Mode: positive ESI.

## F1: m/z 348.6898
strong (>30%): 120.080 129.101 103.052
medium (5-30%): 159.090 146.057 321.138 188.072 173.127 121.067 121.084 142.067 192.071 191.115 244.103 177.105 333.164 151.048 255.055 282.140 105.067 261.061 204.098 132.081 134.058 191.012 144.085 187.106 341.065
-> Fragments with one fitting formula: 132.081 C9H10N+, 120.080 C8H10N+. Eluted at 3.9 min.

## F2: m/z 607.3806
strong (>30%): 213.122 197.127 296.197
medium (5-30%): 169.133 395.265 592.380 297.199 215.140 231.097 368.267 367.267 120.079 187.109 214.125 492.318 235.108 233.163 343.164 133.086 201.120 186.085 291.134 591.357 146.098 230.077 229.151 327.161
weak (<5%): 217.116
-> [M+H]+ of C30H50N6O7; a weak lead is CC(C)C(NC(=O)C1CCCN1)C(=O)NC(C(=O)NC(C(=O)N1CCCC1C(=O)N1CCCC1C(=O)O)C(C)C)C(C)C or something close to it. (p = 0.52). Eluted at 4.1 min.
Candidates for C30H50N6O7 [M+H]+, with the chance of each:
CC(C)C(NC(=O)C1CCCN1)C(=O)NC(C(=O)NC(C(=O)N1CCCC1C(=O)N1CCCC1C(=O)O)C(C)C)C(C)C (0.48)
CC(C)C(N)C(=O)N1CCCC1C(=O)NC(C(=O)NC(C(=O)N1CCCC1C(=O)N1CCCC1C(=O)O)C(C)C)C(C)C (in silico) (0.04)
not listed (0.48)
Assigned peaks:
120.079 C8H10N+
169.133 C9H17N2O+
197.127 C10H17N2O2+
213.122 C10H17N2O3+
215.140 C13H17N3+•
230.077 C8H12N3O5+
235.108 C12H15N2O3+
296.197 C15H26N3O3+
343.164 C19H23N2O4+

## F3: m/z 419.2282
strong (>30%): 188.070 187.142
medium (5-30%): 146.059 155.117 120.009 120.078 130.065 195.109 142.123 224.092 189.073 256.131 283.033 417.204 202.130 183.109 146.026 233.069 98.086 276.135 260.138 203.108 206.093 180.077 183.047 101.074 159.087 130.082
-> C21H31N4O5+; most likely C21H30N4O5 as [M+H]+. No structure assigned. (p = 0.76). Eluted at 4.1 min.
Assigned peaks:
130.065 C9H8N+
142.123 C8H16NO+
146.059 C9H8NO+
155.117 C8H15N2O+
159.087 C5H11N4O2+
180.077 C8H10N3O2+
183.109 C4H15N4O4+
187.142 C9H19N2O2+
188.070 C11H10NO2+
195.109 C5H15N4O4+
206.093 C12H14O3+•
224.092 C11H14NO4+ loss of C10H17N3O
233.069 C12H11NO4+•
260.138 C14H18N3O2+ loss of C7H13NO3
276.135 C19H18NO+ loss of C2H13N3O4

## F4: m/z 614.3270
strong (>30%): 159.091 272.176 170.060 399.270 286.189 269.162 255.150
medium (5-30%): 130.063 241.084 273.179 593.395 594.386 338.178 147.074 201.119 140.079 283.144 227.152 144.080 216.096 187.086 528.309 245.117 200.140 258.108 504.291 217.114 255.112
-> Fragments with one fitting formula: 159.091 C10H11N2+, 144.080 C10H10N+. Eluted at 4.2 min.

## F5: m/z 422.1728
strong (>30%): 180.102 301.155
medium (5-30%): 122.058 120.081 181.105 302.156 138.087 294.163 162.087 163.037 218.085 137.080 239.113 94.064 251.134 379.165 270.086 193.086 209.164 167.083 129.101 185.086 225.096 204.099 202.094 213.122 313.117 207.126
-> Fragments with one fitting formula: 120.081 C8H10N+, 94.064 C6H8N+. Eluted at 4.4 min.

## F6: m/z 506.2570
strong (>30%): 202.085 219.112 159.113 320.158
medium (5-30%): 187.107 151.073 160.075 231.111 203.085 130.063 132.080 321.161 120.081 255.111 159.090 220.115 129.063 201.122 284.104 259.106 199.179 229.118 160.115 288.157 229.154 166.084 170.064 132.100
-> Fragments with one fitting formula: 132.080 C9H10N+, 120.081 C8H10N+. Eluted at 4.5 min.

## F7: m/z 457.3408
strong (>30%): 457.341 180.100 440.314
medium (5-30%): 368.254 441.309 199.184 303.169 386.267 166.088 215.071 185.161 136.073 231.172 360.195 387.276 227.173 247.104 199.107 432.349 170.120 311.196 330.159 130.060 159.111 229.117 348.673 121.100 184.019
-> Ion formula probably C28H45N2O3+. A better scan would help confirm this. Eluted at 4.7 min.

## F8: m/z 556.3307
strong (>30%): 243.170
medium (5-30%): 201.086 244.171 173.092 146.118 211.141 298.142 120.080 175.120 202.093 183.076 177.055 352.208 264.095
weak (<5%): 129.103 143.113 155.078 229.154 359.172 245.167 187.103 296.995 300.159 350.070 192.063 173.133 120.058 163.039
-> Fragments with one fitting formula: 146.118 C7H16NO2+, 120.080 C8H10N+. Eluted at 4.8 min.

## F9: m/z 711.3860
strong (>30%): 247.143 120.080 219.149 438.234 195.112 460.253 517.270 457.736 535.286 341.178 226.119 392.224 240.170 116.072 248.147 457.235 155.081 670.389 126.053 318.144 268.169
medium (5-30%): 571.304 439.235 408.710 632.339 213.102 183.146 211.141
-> Fragments with one fitting formula: 120.080 C8H10N+. Eluted at 5.0 min.

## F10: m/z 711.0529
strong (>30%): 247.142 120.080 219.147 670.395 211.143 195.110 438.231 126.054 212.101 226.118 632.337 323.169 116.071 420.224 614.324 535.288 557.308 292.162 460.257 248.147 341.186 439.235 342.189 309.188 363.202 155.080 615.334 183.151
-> Fragments with one fitting formula: 120.080 C8H10N+, 116.071 C5H10NO2+. Eluted at 5.0 min.

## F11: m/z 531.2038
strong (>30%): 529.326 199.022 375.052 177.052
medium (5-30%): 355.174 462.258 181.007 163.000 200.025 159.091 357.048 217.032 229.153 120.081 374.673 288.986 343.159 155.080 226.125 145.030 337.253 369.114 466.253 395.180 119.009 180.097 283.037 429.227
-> Precursor loses C6H8O6 to 355.174. Fragments with one fitting formula: 159.091 C10H11N2+, 120.081 C8H10N+. Eluted at 5.1 min.

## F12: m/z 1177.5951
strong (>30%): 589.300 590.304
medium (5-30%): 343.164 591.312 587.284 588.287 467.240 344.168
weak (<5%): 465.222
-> Composition C66H81N8O12+; not identified further. Another ion of the same compound would help confirm this. Some main peaks are unassigned, so the spectrum may be mixed. Eluted at 5.4 min.

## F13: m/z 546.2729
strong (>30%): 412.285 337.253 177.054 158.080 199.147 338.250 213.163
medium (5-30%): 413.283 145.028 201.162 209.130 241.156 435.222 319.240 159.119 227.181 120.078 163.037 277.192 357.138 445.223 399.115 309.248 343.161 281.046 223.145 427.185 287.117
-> Ion formula probably C26H44NO9S+. (p = 0.56). Eluted at 5.5 min.
Candidates, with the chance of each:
CC(CCC(=O)NCC(=O)O)C1CCC2C3C(OS(=O)(=O)O)CC4CC(O)CCC4(C)C3CC(O)C12C as [M+H]+ (0.21)
CC(=O)OC1CC2C(C(OS(=O)(=O)O)CC3CC(=O)CCC32C)C2CCC(C(C)CCC(=O)O)C12C as [M+NH4]+ (0.07)
CC(CCC(=O)NCC(=O)O)C1CCC2C3C(O)CC4CC(OS(=O)(=O)O)CCC4(C)C3CC(O)C12C as [M+H]+ (0.05)
Cholane glycine derivative, CC(CCC(=O)NCC(=O)O)C1CCC2C3C(O)CC4CC(O)CCC4(C)C3CC(OS(=O)(=O)O)C12C as [M+H]+ (0.04)
not listed (0.63)
Assigned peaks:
145.028 C9H5O2+
158.080 C7H12NO3+
159.119 C9H19S+
177.054 C10H9O3+
199.147 C15H19+
201.162 C15H21+
209.130 C16H17+
213.163 C16H21+
227.181 C14H27S+
241.156 C17H21O+
277.192 C21H25+
281.046 C13H13O5S+
287.117 C13H21NO4S+•
319.240 C24H31+
343.161 C16H25NO7+•
357.138 C17H25O6S+ loss of C9H19NO3
412.285 C23H42NO3S+ loss of C3H2O6
435.222 C23H33NO7+•

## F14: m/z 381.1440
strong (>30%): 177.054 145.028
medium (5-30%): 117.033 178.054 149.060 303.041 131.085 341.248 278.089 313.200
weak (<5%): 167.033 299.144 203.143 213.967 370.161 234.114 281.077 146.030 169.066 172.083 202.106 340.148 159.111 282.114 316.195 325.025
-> [M+H]+ of C21H20N2O5; a weak lead is COc1cc(C=CC(=O)NC(Cc2c[nH]c3ccccc23)C(=O)O)ccc1O or something close to it. (p = 0.67). Eluted at 5.7 min.
Candidates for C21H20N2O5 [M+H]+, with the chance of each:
COc1cc(C=CC(=O)NC(Cc2c[nH]c3ccccc23)C(=O)O)ccc1O (0.27)
COc1cc(C=CC(=O)OC(=O)C(N)Cc2c[nH]c3ccccc23)ccc1O (in silico) (0.04)
not listed (0.69)
Assigned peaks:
117.033 C8H5O+
131.085 C10H11+
145.028 C9H5O2+
149.060 C9H9O2+
167.033 C8H7O4+
177.054 C10H9O3+

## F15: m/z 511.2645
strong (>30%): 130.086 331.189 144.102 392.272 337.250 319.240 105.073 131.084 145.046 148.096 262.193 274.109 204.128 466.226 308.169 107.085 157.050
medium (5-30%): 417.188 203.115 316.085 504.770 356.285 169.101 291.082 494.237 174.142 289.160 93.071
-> Precursor loses NH3 to 494.237. Fragments with one fitting formula: 169.101 C13H13+, 148.096 C6H14NO3+, 130.086 C6H12NO2+, 107.085 C8H11+, 93.071 C7H9+. Eluted at 5.7 min.

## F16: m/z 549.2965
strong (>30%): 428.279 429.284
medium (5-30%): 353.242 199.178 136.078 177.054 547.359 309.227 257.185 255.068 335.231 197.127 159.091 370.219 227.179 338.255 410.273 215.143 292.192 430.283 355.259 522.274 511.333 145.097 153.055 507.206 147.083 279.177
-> Fragments with one fitting formula: 159.091 C10H11N2+. Eluted at 5.8 min.

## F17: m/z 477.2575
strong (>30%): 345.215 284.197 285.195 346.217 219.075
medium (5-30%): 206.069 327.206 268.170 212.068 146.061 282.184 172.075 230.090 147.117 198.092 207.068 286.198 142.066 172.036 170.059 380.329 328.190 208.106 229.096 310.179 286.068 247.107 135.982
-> Candidate ion formulas, none certain: C25H37N2O7+ (score 0.08, explains 96%). Precursor loses C5H8O4 to 345.215. Fragments with one fitting formula: 147.117 C11H15+, 142.066 C10H8N+. Eluted at 6.0 min.

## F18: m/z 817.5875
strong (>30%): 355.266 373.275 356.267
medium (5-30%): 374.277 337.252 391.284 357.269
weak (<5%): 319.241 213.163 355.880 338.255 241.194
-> Composition C48H81O10+; not identified further. (p = 1.00). Eluted at 6.1 min.
Assigned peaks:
213.163 C16H21+
241.194 C18H25+
319.241 C24H31+
337.252 C24H33O+
356.267 C24H36O2+•
373.275 C24H37O3+
391.284 C24H39O4+

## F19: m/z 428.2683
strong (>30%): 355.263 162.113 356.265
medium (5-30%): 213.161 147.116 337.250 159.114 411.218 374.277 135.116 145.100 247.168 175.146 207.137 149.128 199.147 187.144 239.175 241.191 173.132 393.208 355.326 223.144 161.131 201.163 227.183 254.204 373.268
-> Fragments with one fitting formula: 173.132 C13H17+, 162.113 C7H16NO3+, 147.116 C11H15+, 135.116 C10H15+. Eluted at 6.1 min.

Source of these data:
The study covers: Homo sapiens, Rattus norvegicus
Acquired on: maXis
Preparation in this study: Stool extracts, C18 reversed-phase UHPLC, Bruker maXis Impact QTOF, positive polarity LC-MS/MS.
Material: stool
Method: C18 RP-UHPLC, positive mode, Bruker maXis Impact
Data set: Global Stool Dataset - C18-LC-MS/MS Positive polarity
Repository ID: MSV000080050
